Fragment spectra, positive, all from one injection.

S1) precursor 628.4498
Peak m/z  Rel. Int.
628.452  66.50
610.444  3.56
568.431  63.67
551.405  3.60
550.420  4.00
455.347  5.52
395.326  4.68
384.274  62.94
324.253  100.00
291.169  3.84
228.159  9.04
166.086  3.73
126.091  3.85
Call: Ion formula probably C33H62N3O8+. Observed at 279 s.
Fragment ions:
  228.159 = C12H22NO3+
  324.253 = C19H34NO3+
  384.274 = C21H38NO5+
  395.326 = C23H43N2O3+
  455.347 = C25H47N2O5+
  550.420 = C31H56N3O5+ (loss of C2H6O3)
  568.431 = C31H58N3O6+ (loss of C2H4O2)
  628.452 = precursor

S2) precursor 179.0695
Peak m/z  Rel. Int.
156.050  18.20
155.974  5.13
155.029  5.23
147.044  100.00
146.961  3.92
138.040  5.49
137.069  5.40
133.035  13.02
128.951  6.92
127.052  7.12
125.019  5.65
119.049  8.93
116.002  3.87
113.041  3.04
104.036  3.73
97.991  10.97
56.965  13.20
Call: [M+H]+ of C10H10O3; best candidate, uncertain: Methyl 4-hydroxycinnamate, COC(=O)C=Cc1ccc(O)cc1. Observed at 279 s.
Fragment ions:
  119.049 = C8H7O+ (loss of C2H4O2)
  147.044 = C9H7O2+ (loss of CH4O)
Candidates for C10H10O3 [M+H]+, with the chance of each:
  Methyl 4-hydroxycinnamate, COC(=O)C=Cc1ccc(O)cc1 0.58
  methyl 3-(oxepin-4-yl)prop-2-enoate, COC(=O)C=CC1=CC=COC=C1 0.05
  not listed 0.37

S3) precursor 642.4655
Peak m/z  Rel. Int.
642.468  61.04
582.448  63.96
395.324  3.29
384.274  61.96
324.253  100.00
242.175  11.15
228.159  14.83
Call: Mass differences fit C2H4O2 to 582.448. Candidate ion formulas, none certain: C34H64N3O8+, score 0.25. Observed at 286 s.

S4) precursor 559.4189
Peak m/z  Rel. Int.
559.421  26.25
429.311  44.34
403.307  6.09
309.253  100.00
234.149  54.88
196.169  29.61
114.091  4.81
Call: Candidate ion formulas, none certain: C32H55N4O4+, score 0.38. Observed at 286 s.

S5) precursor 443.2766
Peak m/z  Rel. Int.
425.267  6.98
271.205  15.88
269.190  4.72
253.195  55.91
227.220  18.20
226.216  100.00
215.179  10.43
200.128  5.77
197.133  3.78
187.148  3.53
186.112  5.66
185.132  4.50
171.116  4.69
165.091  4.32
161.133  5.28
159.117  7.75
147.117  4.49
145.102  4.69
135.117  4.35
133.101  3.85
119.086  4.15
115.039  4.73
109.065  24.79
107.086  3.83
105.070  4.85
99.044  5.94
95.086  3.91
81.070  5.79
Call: Ion formula probably C27H39O5+. Observed at 292 s.

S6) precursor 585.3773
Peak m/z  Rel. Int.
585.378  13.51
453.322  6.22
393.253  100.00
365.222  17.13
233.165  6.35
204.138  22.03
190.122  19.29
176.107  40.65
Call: Candidate ion formulas, none certain: C36H49N4O3+, score 0.24. Observed at 295 s.

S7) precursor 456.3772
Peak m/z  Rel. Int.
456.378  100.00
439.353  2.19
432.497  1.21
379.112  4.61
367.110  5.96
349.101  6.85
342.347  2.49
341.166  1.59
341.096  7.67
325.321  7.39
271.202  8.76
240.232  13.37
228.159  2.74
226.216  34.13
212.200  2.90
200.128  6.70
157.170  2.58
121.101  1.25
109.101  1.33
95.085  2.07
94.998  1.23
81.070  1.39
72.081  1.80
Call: C25H50N3O4+; most likely C25H49N3O4 as [M+H]+. No structure assigned. A better scan would help confirm this. Observed at 298 s.
Fragment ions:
  72.081 = C4H10N+
  81.070 = C6H9+
  95.085 = C7H11+
  157.170 = C9H21N2+
  200.128 = C10H18NO3+
  212.200 = C13H26NO+
  226.216 = C14H28NO+
  228.159 = C12H22NO3+
  240.232 = C15H30NO+
  271.202 = C14H27N2O3+
  325.321 = C20H41N2O+
  342.347 = C20H44N3O+
  439.353 = C25H47N2O4+ (loss of NH3)
  456.378 = precursor
Candidates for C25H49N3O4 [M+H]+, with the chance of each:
  CCCCCCCCCCC(=O)NCCCCNCCCCCNC(=O)CCCC(=O)O (in silico) 0.15
  not listed 0.85

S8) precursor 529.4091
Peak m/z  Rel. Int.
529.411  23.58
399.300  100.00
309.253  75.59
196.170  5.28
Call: Candidate ion formulas, none certain: C31H53N4O3+, score 0.76. The first would be C31H52N4O3 as [M+H]+. If C31H53N4O3+: peaks explained: 399.300 C25H39N2O2+, 309.253 C18H33N2O2+, 196.170 C12H22NO+. Observed at 299 s.

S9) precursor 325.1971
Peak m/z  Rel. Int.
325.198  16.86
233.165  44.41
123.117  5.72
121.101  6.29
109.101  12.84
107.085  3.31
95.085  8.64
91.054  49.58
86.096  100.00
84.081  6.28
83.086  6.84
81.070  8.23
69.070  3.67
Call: Fragments with one fitting formula: 123.117 C9H15+, 121.101 C9H13+, 109.101 C8H13+, 95.085 C7H11+, 91.054 C7H7+, 86.096 C5H12N+, 84.081 C5H10N+, 83.086 C6H11+, 81.070 C6H9+. Observed at 300 s.

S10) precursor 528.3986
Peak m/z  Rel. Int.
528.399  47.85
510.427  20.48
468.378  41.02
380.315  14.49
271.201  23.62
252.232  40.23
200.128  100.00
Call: C28H54N3O6+; most likely C28H53N3O6 as [M+H]+. No structure assigned. Observed at 308 s.
Fragment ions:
  200.128 = C10H18NO3+
  252.232 = C16H30NO+
  271.201 = C14H27N2O3+
  380.315 = C23H42NO3+
  468.378 = C26H50N3O4+ (loss of C2H4O2)
  528.399 = precursor

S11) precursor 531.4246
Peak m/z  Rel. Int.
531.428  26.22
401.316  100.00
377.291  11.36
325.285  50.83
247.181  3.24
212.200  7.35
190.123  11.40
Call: C31H55N4O3+; most likely C31H54N4O3 as [M+H]+. No structure assigned. Observed at 313 s.
Fragment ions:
  190.123 = C12H16NO+
  212.200 = C13H26NO+
  325.285 = C19H37N2O2+
  377.291 = C21H37N4O2+
  401.316 = C25H41N2O2+
  531.428 = precursor

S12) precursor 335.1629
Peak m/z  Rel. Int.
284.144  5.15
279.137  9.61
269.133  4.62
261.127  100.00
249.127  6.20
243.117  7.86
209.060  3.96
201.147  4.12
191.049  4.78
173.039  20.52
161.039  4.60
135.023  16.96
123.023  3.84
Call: Ion formula probably C22H23O3+. Observed at 313 s.
Fragment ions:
  243.117 = C19H15+ (loss of C3H8O3)
  249.127 = C18H17O+ (loss of C4H6O2)
  261.127 = C19H17O+ (loss of C3H6O2)
  269.133 = C21H17+ (loss of CH6O3)
  279.137 = C19H19O2+ (loss of C3H4O)

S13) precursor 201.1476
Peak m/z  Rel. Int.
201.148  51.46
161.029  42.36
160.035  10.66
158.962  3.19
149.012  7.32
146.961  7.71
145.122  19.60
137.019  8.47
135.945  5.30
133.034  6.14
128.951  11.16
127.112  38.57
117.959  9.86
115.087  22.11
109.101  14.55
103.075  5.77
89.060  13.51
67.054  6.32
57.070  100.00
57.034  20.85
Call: C11H21O3+; most likely C11H22O4 as [M+H-H2O]+. No structure assigned. A better scan would help confirm this. Observed at 314 s.
Fragment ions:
  57.034 = C3H5O+
  57.070 = C4H9+
  67.054 = C5H7+
  103.075 = C5H11O2+ (loss of C6H10O)
  109.101 = C8H13+ (loss of C3H8O3)
  127.112 = C8H15O+ (loss of C3H6O2)
  145.122 = C8H17O2+ (loss of C3H4O)
  201.148 = precursor

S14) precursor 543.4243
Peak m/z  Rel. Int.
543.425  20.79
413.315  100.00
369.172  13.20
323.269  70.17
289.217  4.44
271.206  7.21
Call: Candidate ion formulas, none certain: C32H55N4O3+, score 0.19. Observed at 314 s.

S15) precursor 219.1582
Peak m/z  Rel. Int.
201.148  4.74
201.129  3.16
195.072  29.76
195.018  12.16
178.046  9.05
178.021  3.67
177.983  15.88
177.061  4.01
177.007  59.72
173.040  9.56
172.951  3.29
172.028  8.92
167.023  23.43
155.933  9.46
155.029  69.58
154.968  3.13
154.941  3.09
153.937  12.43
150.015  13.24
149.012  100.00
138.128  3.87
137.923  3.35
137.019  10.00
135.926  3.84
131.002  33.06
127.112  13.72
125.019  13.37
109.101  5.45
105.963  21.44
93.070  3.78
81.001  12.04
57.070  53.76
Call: Composition C11H23O4+; not identified further. This ion alone may not settle the call. Much of the strong signal is not assigned to this ion. Observed at 314 s.

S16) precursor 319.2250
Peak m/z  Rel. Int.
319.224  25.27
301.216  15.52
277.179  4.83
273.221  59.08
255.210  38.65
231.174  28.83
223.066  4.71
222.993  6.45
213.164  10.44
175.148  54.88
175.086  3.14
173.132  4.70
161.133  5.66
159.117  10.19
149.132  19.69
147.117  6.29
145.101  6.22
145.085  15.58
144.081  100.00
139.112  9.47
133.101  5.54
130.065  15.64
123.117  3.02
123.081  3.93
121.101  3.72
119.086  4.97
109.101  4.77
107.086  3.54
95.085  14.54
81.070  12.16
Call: Composition C20H31O3+; not identified further. Observed at 315 s.
Fragment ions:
  81.070 = C6H9+
  95.085 = C7H11+
  109.101 = C8H13+
  119.086 = C9H11+
  133.101 = C10H13+
  139.112 = C9H15O+
  145.101 = C11H13+
  147.117 = C11H15+
  149.132 = C11H17+
  159.117 = C12H15+
  161.133 = C12H17+
  173.132 = C13H17+
  175.148 = C13H19+
  213.164 = C16H21+
  231.174 = C16H23O+ (loss of C4H8O2)
  255.210 = C19H27+ (loss of CH2O2 + H2O)
  273.221 = C19H29O+ (loss of CH2O2)
  277.179 = C17H25O3+ (loss of C3H6)
  301.216 = C20H29O2+ (loss of H2O)
  319.224 = precursor

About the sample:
Organism or sample type: Equus quagga boehmi
Mass spectrometer: Q Exactive
Study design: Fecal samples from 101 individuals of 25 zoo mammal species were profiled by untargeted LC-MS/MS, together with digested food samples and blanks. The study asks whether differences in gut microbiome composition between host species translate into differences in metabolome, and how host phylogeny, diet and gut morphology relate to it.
Extract: 50% methanol
Method: LC-MS/MS, Q Exactive, DDA
Material: feces
Data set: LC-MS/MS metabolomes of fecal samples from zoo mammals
